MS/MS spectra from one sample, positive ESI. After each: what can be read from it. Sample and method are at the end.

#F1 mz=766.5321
- (85.1013, 17%) <C6H13+>
- (87.0443, 28%) <C4H7O2+>
- (89.0598, 100%) <C4H9O2+>
- (121.0651, 16%) <C8H9O+>
- (131.0704, 15%) <C6H11O3+>
- (133.0860, 75%) <C6H13O3+>
- (147.0805, 9%) <C10H11O+>
- (163.1123, 5%) <C11H15O+>
- (165.0917, 4%) <C10H13O2+>
- (175.0966, 6%) <C8H15O4+>
- (177.1117, 19%) <C8H17O4+>
- (178.9471, 4%)
- (211.1335, 4%) <C12H19O3+>
- (247.2061, 23%) <C17H27O+>
- (273.2209, 5%) <C19H29O+>
- (291.2317, 30%) <C19H31O2+>
- (317.2539, 4%)
- (335.2575, 5%) <C21H35O3+>
- (749.5024, 6%)
- (766.5267, 6%) <C39H76NO13+ (precursor)>
Assignment: [M+NH4]+ of C39H72O13; a weak lead is CCCCCCCCCc1ccc(OCCOCCOCCOCCOCCOCCOCCOCCOCCOCCOCCOCCO)cc1 or something close to it. RT = 5.3 min.
Candidates for C39H72O13 [M+NH4]+, with the chance of each: CCCCCCCCCc1ccc(OCCOCCOCCOCCOCCOCCOCCOCCOCCOCCOCCOCCO)cc1, p=0.33; CCCCCCC(C)(C)c1ccc(OCCOCCOCCOCCOCCOCCOCCOCCOCCOCCOCCOCCO)cc1, p=0.04; other, p=0.63

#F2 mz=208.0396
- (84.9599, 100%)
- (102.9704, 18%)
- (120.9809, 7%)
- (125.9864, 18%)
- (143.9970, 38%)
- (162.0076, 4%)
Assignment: Reads as calcium adduct ion (CaC7H10N3O2+). RT = 4.4 min

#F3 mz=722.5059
- (85.1014, 17%) <C6H13+>
- (87.0442, 25%) <C4H7O2+>
- (89.0599, 100%) <C4H9O2+>
- (121.0649, 17%) <C8H9O+>
- (131.0704, 8%) <C6H11O3+>
- (133.0860, 62%) <C6H13O3+>
- (147.0807, 8%) <C10H11O+>
- (165.0913, 8%) <C10H13O2+>
- (175.0970, 7%) <C8H15O4+>
- (177.1127, 18%) <C8H17O4+>
- (247.2057, 28%) <C17H27O+>
- (291.2325, 38%) <C19H31O2+>
- (335.2583, 6%) <C21H35O3+>
- (705.4813, 7%) <C37H69O12+ (NH3 lost)>
- (722.4978, 5%) <C37H72NO12+ (precursor)>
Assignment: [M+NH4]+ of C37H68O12; a weak lead is CCCCCCCCCc1ccc(OCCOCCOCCOCCOCCOCCOCCOCCOCCOCCOCCO)cc1 or something close to it. Likely class: Phenol ethers. RT = 5.3 min.
Candidates for C37H68O12 [M+NH4]+, with the chance of each: CCCCCCCCCc1ccc(OCCOCCOCCOCCOCCOCCOCCOCCOCCOCCOCCO)cc1, p=0.37; CCCCCCC(C)(C)c1ccc(OCCOCCOCCOCCOCCOCCOCCOCCOCCOCCOCCO)cc1, p=0.11; CCC(C)CCC(CC)c1ccc(OCCOCCOCCOCCOCCOCCOCCOCCOCCOCCOCCO)cc1, p=0.06; other, p=0.46

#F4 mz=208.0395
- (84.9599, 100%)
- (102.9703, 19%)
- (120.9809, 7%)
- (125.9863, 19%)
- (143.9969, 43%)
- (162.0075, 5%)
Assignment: Reads as calcium adduct ion (CaC7H10N3O2+). RT = 4.1 min

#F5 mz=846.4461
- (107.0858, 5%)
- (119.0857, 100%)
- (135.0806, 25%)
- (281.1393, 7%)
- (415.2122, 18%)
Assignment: Low-mass fragments fit 135.0806 C9H11O+, 119.0857 C9H11+, 107.0858 C8H11+. RT = 4.5 min

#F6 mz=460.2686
- (83.0500, 4%) <C5H7O+>
- (95.0488, 5%) <C6H7O+>
- (107.0856, 4%) <C8H11+>
- (113.0595, 18%) <C6H9O2+>
- (119.0857, 58%) <C9H11+>
- (121.0650, 5%) <C8H9O+>
- (129.0541, 6%) <C6H9O3+>
- (131.0705, 8%) <C6H11O3+>
- (133.0649, 100%) <C9H9O+>
- (133.1014, 40%) <C10H13+>
- (135.0801, 17%) <C9H11O+>
- (149.0962, 12%) <C10H13O+>
- (151.0753, 7%) <C9H11O2+>
- (172.9287, 4%)
- (263.1295, 10%)
- (281.1382, 16%) <C15H21O5+>
- (391.1455, 8%)
- (429.2227, 6%)
Assignment: Tentative composition C26H38NO6+. RT = 4.7 min

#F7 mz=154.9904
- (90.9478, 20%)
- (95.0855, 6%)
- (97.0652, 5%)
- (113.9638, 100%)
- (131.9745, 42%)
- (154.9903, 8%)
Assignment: Reads as iron adduct ion (FeC4H7N2O+). RT = 4.7 min

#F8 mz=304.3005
- (91.0544, 40%) <C7H7+>
- (212.2376, 26%) <C14H30N+ (C7H8 lost)>
- (304.3004, 100%) <C21H38N+ (precursor)>
Assignment: Likely Benzododecinium, CCCCCCCCCCCC[N+](C)(C)Cc1ccccc1 or a close isomer (C21H38N, [M]+). Likely class: Benzene and substituted derivatives. RT = 5.0 min.
Candidates for C21H38N [M]+, with the chance of each: Benzododecinium, CCCCCCCCCCCC[N+](C)(C)Cc1ccccc1, p=0.82; other, p=0.18

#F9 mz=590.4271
- (85.1016, 7%) <C6H13+>
- (86.0568, 4%)
- (87.0442, 13%) <C4H7O2+>
- (89.0599, 100%)
- (107.0702, 4%) <C4H11O3+>
- (121.0648, 30%) <C8H9O+>
- (131.0704, 8%) <C6H11O3+>
- (133.0860, 78%)
- (147.0809, 13%) <C10H11O+>
- (163.1115, 7%) <C11H15O+>
- (165.0912, 14%) <C10H13O2+>
- (177.1128, 21%)
- (177.1259, 5%)
- (209.1180, 8%) <C12H17O3+>
- (247.2057, 27%) <C17H27O+>
- (291.2323, 44%) <C19H31O2+>
- (335.2579, 9%)
- (430.4575, 4%)
- (447.2587, 14%) <C22H39O9+>
- (454.8502, 5%)
- (573.4001, 22%) <C31H57O9+ (NH3 lost)>
- (590.4349, 9%)
Assignment: [M+NH4]+ of C31H56O9; a weak lead is CCCCCCCCCc1ccc(OCCOCCOCCOCCOCCOCCOCCOCCO)cc1 or something close to it. Likely class: Phenol ethers. RT = 5.4 min.
Candidates for C31H56O9 [M+NH4]+, with the chance of each: CCCCCCCCCc1ccc(OCCOCCOCCOCCOCCOCCOCCOCCO)cc1, p=0.30; CCCCCCC(C)(C)c1ccc(OCCOCCOCCOCCOCCOCCOCCOCCO)cc1, p=0.20; other, p=0.50

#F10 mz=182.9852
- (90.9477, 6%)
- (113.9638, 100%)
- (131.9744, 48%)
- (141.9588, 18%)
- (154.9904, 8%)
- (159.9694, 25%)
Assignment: Likely inorganic or metal-containing ion. RT = 4.7 min

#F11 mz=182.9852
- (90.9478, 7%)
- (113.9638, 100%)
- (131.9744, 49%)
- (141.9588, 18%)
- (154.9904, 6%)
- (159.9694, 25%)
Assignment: Likely inorganic or metal-containing ion. RT = 4.6 min

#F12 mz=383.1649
- (91.0544, 72%) <C7H7+>
- (99.0442, 4%) <C5H7O2+>
- (105.0337, 6%) <C7H5O+>
- (105.0701, 50%) <C8H9+>
- (107.0493, 25%) <C7H7O+>
- (117.0700, 11%) <C9H9+>
- (121.0286, 20%) <C7H5O2+>
- (121.0647, 4%) <C8H9O+>
- (155.0856, 5%) <C12H11+>
- (157.0653, 3%) <C11H9O+>
- (173.0602, 3%) <C11H9O2+>
- (183.0803, 6%) <C13H11O+>
- (233.0963, 4%) <C17H13O+>
- (245.0969, 4%) <C18H13O+>
- (259.1119, 3%) <C19H15O+>
- (291.1024, 4%) <C19H15O3+ (C7H8 lost)>
- (305.1178, 38%) <C20H17O3+ (C6H6 lost)>
- (329.2493, 4%)
- (347.2590, 6%)
- (383.1648, 100%) <C26H23O3+ (precursor)>
Assignment: C26H23O3+; most likely C26H22O3 as [M+H]+. No structure assigned. RT = 5.1 min

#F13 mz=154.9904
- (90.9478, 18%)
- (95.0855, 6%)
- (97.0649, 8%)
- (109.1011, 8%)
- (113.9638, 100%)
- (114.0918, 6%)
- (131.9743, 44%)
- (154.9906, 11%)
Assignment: Reads as iron adduct ion (FeC4H7N2O+). RT = 5.4 min

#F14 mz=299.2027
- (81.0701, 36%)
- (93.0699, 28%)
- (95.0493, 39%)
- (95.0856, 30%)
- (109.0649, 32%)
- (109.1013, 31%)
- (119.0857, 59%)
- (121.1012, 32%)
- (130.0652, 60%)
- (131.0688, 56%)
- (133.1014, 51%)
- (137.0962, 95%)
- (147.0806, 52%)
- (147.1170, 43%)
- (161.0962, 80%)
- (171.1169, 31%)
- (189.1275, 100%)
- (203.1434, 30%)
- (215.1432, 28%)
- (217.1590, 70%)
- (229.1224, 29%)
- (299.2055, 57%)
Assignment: Low-mass fragments fit 147.1170 C11H15+, 137.0962 C9H13O+, 133.1014 C10H13+, 121.1012 C9H13+, 119.0857 C9H11+, 109.1013 C8H13+, 109.0649 C7H9O+, 95.0856 C7H11+, 95.0493 C6H7O+, 93.0699 C7H9+, 81.0701 C6H9+. RT = 5.0 min

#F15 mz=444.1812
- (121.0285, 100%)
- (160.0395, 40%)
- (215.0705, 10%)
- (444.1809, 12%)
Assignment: Candidate ion formulas, none certain: C27H26NO5+ (score 0.87, explains 100%). The first would be C27H25NO5 as [M+H]+. Under C27H26NO5+: peaks explained: 215.0705 C13H11O3+, 160.0395 C9H6NO2+, 121.0285 C7H5O2+. RT = 5.0 min

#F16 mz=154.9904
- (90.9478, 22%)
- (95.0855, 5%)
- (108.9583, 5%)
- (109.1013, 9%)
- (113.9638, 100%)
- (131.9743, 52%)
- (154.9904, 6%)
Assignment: Reads as iron adduct ion (FeC4H7N2O+). RT = 5.0 min

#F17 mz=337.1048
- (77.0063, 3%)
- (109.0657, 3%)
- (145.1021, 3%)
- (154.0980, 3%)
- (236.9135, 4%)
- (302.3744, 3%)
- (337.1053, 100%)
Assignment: Ion formula C18H18NaO5+; adduct and structure open. Another ion of the same compound would help confirm this. RT = 4.0 min

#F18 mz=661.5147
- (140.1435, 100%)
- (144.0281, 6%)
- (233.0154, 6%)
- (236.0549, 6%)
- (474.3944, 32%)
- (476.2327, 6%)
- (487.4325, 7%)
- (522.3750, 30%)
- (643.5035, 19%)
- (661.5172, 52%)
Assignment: Precursor loses H2O to 643.5035. Low-mass fragments fit 140.1435 C9H18N+. RT = 4.5 min

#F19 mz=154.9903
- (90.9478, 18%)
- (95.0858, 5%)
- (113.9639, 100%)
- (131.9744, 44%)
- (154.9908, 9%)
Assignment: Reads as iron adduct ion (FeC4H7N2O+). RT = 4.8 min

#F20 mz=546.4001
- (85.1014, 6%) <C6H13+>
- (87.0442, 10%) <C4H7O2+>
- (89.0599, 100%)
- (121.0649, 36%) <C8H9O+>
- (133.0861, 72%)
- (147.0810, 13%) <C10H11O+>
- (165.0912, 29%) <C10H13O2+>
- (177.1125, 24%)
- (209.1174, 11%) <C12H17O3+>
- (247.2061, 33%) <C17H27O+>
- (264.0134, 4%)
- (291.2332, 30%) <C19H31O2+>
- (303.8267, 4%)
- (315.1807, 5%) <C16H27O6+>
- (335.2589, 11%)
- (403.2336, 23%) <C20H35O8+>
- (529.3772, 28%)
Assignment: [M+NH4]+ of C29H52O8; a weak lead is CCCCCCCCCc1ccc(OCCOCCOCCOCCOCCOCCOCCO)cc1 or something close to it. Likely class: Benzene and substituted derivatives. RT = 5.4 min.
Candidates for C29H52O8 [M+NH4]+, with the chance of each: CCCCCCCCCc1ccc(OCCOCCOCCOCCOCCOCCOCCO)cc1, p=0.22; CCCCCCC(C)(C)c1ccc(OCCOCCOCCOCCOCCOCCOCCO)cc1, p=0.18; other, p=0.60

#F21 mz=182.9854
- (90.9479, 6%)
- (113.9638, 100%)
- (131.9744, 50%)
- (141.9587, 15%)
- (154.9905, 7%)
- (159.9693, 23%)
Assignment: Likely inorganic or metal-containing ion. RT = 4.9 min

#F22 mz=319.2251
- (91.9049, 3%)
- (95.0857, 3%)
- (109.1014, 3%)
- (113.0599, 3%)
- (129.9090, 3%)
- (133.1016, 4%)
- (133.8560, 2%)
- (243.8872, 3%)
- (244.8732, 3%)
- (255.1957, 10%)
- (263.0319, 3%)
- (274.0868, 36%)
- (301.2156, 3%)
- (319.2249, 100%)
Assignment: Ion formula C18H32NaO3+; adduct and structure open. Another ion of the same compound would help confirm this. RT = 4.2 min

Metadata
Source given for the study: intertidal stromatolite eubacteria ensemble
Instrument: Q Exactive
Preparation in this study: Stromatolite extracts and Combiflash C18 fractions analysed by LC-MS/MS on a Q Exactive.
Setting: intertidal pool
Study: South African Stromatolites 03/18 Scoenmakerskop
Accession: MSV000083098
